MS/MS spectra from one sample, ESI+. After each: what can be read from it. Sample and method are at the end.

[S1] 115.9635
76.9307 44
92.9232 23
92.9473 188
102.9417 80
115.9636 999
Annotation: Likely inorganic or metal-containing ion. Retention 8.6 min.

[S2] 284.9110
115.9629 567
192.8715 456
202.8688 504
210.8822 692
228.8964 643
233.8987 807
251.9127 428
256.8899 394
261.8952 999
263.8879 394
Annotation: Likely inorganic or metal-containing ion. Retention 8.9 min.

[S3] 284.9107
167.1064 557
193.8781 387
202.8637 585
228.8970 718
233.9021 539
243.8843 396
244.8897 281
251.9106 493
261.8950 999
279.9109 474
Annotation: Likely inorganic or metal-containing ion. Retention 8.9 min.

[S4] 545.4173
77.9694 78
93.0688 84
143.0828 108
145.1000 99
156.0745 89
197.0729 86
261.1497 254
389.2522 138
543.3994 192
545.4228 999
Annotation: Small ions: 145.1000 C11H13+. Retention 8.7 min.

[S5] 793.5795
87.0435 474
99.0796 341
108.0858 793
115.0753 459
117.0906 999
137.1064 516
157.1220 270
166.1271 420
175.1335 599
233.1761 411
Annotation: Small ions: 157.1220 C9H17O2+, 137.1064 C8H13N2+, 117.0906 C6H13O2+, 115.0753 C6H11O2+, 87.0435 C4H7O2+. Retention 8.7 min.

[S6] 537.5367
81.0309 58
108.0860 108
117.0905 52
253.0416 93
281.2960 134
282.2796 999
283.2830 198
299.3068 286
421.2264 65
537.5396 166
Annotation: Best ion formula, uncertain: C34H69N2O2+. A better scan would help confirm this. Retention 8.7 min.

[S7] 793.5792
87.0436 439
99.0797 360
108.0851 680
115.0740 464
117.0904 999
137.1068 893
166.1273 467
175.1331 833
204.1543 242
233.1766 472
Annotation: Small ions: 137.1068 C8H13N2+, 117.0904 C6H13O2+, 99.0797 C6H11O+, 87.0436 C4H7O2+. Retention 8.7 min.

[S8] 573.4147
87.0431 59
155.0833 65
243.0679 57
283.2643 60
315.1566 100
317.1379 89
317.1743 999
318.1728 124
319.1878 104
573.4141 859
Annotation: Best ion formula, uncertain: C35H57O6+. Retention 8.6 min.
Annotated peaks: 573.4141 = C35H57O6+ precursor; 319.1878 = C19H27O4+; 317.1743 = C19H25O4+; 317.1379 = C18H21O5+; 315.1566 = C19H23O4+; 87.0431 = C4H7O2+

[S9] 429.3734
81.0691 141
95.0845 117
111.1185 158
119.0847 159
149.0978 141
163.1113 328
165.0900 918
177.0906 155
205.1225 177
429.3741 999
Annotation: Candidate ion formulas, none certain: C29H49O2+ (score 0.70, explains 48%). Under C29H49O2+: fragment formulas: 177.0906 C11H13O2+, 165.0900 C10H13O2+, 163.1113 C11H15O+, 119.0847 C9H11+, 95.0845 C7H11+, 81.0691 C6H9+. Retention 9.0 min.

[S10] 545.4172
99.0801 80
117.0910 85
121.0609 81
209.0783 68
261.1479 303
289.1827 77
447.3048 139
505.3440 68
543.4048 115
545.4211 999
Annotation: Small ions: 117.0910 C6H13O2+, 99.0801 C6H11O+. Retention 8.8 min.

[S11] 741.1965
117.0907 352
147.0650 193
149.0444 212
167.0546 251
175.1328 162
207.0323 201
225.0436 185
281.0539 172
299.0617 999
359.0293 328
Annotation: Small ions: 117.0907 C6H13O2+. Retention 9.0 min.

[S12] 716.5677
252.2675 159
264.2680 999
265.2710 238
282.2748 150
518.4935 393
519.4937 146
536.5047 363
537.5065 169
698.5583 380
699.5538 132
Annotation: Composition C40H78NO9+; not identified further. A better scan would help confirm this. Retention 8.6 min.

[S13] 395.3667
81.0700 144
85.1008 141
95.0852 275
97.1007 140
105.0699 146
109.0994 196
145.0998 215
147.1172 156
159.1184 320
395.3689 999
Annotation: Small ions: 105.0699 C8H9+, 97.1007 C7H13+, 95.0852 C7H11+, 85.1008 C6H13+, 81.0700 C6H9+. Retention 9.0 min.

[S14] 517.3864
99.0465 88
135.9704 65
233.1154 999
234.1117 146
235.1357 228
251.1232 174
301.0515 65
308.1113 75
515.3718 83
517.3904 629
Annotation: No confident match or formula. Retention 8.7 min.

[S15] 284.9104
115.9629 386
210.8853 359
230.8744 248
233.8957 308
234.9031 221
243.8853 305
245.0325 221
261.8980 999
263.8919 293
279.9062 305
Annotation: Likely inorganic or metal-containing ion. Retention 8.9 min.

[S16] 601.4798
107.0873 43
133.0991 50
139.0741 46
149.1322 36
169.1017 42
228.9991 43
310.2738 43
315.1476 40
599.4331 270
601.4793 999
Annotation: Best ion formula, uncertain: C36H66NaO5+. Another ion of the same compound would help confirm this. Retention 8.8 min.

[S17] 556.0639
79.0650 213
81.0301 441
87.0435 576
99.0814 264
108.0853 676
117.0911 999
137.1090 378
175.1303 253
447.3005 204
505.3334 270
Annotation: Best ion formula, uncertain: C22H18Cl2F6N3O3+. A better scan would help confirm this. Retention 8.9 min.

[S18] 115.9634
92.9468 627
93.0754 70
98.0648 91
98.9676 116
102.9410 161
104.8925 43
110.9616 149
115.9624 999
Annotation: Likely inorganic or metal-containing ion. Retention 8.6 min.

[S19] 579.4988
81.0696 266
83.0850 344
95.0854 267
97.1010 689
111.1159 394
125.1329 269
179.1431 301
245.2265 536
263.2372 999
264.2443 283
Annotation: Best ion formula, uncertain: C36H67O5+. Retention 8.8 min.
Candidates for C36H66O5 [M+H]+, with the chance of each: 0.16 CCCCCCC(O)CC=CCCCCCCCC(=O)OC(CC=CCCCCCCCC(=O)O)CCCCCC; 0.07 CCCCCCC(O)CC=CCCCCCCCC(=O)OC(=O)CCCCCCCC=CCC(O)CCCCCC; 0.05 CCCCCCC(CC=CCCCCCCCC(=O)O)OC(CC=CCCCCCCCC(=O)O)CCCCCC; 0.03 10-[(Z)-10-hydroxyoctadec-12-enoyl]oxyoctadec-12-enoic acid, CCCCCC=CCC(O)CCCCCCCCC(=O)OC(CC=CCCCCC)CCCCCCCCC(=O)O; 0.69 something else
Annotated peaks: 179.1431 = C12H19O+; 125.1329 = C9H17+; 111.1159 = C8H15+; 97.1010 = C7H13+; 95.0854 = C7H11+; 83.0850 = C6H11+; 81.0696 = C6H9+

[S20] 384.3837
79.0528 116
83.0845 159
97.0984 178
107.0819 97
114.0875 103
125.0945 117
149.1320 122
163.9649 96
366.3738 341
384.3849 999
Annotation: Small ions: 149.1320 C11H17+. Retention 8.8 min.

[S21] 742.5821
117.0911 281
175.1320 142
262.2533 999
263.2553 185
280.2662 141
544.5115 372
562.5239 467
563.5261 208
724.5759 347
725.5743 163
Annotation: Composition C42H80NO9+; not identified further. A better scan would help confirm this. Retention 8.9 min.

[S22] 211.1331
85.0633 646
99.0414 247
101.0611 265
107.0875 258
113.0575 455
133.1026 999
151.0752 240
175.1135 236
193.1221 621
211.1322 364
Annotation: Composition C12H19O3+; not identified further. Retention 8.6 min.

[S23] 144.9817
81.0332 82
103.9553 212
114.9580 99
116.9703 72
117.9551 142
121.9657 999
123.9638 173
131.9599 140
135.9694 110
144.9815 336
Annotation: Likely inorganic or metal-containing ion. Retention 8.8 min.

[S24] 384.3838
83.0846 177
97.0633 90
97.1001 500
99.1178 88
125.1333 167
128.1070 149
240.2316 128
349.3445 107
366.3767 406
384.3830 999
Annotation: Composition C24H50NO2+; not identified further. Retention 8.8 min.

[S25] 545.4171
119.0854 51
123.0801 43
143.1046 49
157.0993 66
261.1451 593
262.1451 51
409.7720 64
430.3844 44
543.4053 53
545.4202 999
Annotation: Small ions: 123.0801 C8H11O+, 119.0854 C9H11+. Retention 8.8 min.

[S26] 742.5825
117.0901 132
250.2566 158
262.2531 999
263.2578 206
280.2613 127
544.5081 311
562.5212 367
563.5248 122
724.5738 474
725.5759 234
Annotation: Composition C42H80NO9+; not identified further. Retention 8.8 min.

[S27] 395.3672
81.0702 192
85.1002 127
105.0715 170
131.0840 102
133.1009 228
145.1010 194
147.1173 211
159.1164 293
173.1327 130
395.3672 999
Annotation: Best ion formula, uncertain: C29H47+. A better scan would help confirm this. Retention 9.0 min.
Candidates, with the chance of each: 0.14 Ikshusterol, CCC(CCC(C)C1CCC2C3C(O)C=C4CC(O)CCC4(C)C3CCC12C)C(C)C as [M+H-2H2O]+; 0.06 CCC(C=CC(C)C1CCC2C3C=CC45CC4CCC5(C)C3CCC12C)C(C)C as [M+H]+; 0.06 CCC(C=CC(C)C1CCC2C3CC=C4C=CCCC4(C)C3CCC12C)C(C)C as [M+H]+; 0.74 something else
Annotated peaks: 395.3672 = C29H47+ precursor; 173.1327 = C13H17+; 159.1164 = C12H15+; 145.1010 = C11H13+; 133.1009 = C10H13+; 85.1002 = C6H13+; 81.0702 = C6H9+

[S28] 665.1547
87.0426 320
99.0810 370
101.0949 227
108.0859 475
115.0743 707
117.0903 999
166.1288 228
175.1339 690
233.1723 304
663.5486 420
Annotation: Small ions: 117.0903 C6H13O2+. Retention 8.6 min.

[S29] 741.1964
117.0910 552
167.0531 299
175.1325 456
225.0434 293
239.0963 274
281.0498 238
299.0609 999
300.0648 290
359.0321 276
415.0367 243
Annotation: Small ions: 117.0910 C6H13O2+. Retention 9.0 min.

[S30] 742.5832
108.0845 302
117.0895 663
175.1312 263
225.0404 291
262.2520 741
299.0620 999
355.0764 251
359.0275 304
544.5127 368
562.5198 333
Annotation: Composition C42H80NO9+; not identified further. A better scan would help confirm this. Retention 8.9 min.

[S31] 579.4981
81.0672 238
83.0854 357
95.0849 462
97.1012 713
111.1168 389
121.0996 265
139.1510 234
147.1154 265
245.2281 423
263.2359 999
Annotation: Best ion formula, uncertain: C36H67O5+. Retention 8.8 min.
Candidates for C36H66O5 [M+H]+, with the chance of each: 0.16 CCCCCCC(O)CC=CCCCCCCCC(=O)OC(CC=CCCCCCCCC(=O)O)CCCCCC; 0.07 CCCCCCC(O)CC=CCCCCCCCC(=O)OC(=O)CCCCCCCC=CCC(O)CCCCCC; 0.05 CCCCCCC(CC=CCCCCCCCC(=O)O)OC(CC=CCCCCCCCC(=O)O)CCCCCC; 0.03 10-[(Z)-10-hydroxyoctadec-12-enoyl]oxyoctadec-12-enoic acid, CCCCCC=CCC(O)CCCCCCCCC(=O)OC(CC=CCCCCC)CCCCCCCCC(=O)O; 0.69 something else
Annotated peaks: 263.2359 = C18H31O+; 147.1154 = C11H15+; 111.1168 = C8H15+; 97.1012 = C7H13+; 95.0849 = C7H11+; 83.0854 = C6H11+

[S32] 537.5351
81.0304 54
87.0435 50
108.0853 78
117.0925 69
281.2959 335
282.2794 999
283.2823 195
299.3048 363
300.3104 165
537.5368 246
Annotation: Best ion formula, uncertain: C34H69N2O2+. A better scan would help confirm this. Retention 8.7 min.

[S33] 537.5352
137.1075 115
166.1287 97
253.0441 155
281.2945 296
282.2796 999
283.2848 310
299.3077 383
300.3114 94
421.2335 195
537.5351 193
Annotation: Ion C34H69N2O2+, likely [M+H]+ of C34H68N2O2; structure open. Retention 8.7 min.

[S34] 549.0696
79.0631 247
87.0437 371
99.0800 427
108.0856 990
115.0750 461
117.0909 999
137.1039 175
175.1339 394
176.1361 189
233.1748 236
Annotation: Small ions: 117.0909 C6H13O2+, 115.0750 C6H11O2+, 99.0800 C6H11O+, 87.0437 C4H7O2+. Retention 8.9 min.

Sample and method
Sample origin: Homo sapiens
Acquired on: maXis
Material: stool
Extract: 90% EtOH
Treatment: antibiotic use within <6 months
Clinical group: vaginal birth
Study: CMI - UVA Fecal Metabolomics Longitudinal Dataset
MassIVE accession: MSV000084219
